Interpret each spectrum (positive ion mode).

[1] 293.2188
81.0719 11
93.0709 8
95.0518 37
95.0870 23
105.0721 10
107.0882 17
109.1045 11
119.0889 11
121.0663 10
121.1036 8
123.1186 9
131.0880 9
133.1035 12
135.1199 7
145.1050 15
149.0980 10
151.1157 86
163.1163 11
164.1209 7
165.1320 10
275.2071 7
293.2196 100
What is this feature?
Low-mass fragments fit 123.1186 C9H15+, 95.0870 C7H11+, 93.0709 C7H9+, 81.0719 C6H9+. No formula scored well. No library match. tR 6.2 min.

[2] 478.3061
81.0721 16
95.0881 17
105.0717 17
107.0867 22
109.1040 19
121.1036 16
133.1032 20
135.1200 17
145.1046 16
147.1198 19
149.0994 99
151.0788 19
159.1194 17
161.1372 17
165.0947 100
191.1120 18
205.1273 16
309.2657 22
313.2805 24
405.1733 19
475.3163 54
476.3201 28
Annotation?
Low-mass fragments fit 107.0867 C8H11+. No formula scored well. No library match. tR 6.3 min.

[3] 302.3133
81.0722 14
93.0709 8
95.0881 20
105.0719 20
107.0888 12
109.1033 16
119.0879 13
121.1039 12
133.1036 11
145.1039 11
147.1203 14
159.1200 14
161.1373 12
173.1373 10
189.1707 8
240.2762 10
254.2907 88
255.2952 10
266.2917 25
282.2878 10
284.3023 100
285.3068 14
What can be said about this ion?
Precursor loses H2O to 284.3023, 2 H2O to 266.2917. Low-mass fragments fit 93.0709 C7H9+. No formula scored well. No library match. tR 6.3 min.

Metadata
Organism: Homo sapiens
Mass spectrometer: impact
Study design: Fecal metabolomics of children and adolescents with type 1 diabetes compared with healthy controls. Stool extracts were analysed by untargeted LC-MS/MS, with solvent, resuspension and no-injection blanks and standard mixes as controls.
Extract: methanol-water (1:1)
Material: feces
Method: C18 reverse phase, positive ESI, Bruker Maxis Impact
Clinical group: type 1 diabetes
Study: SEED Grants - - Fecal
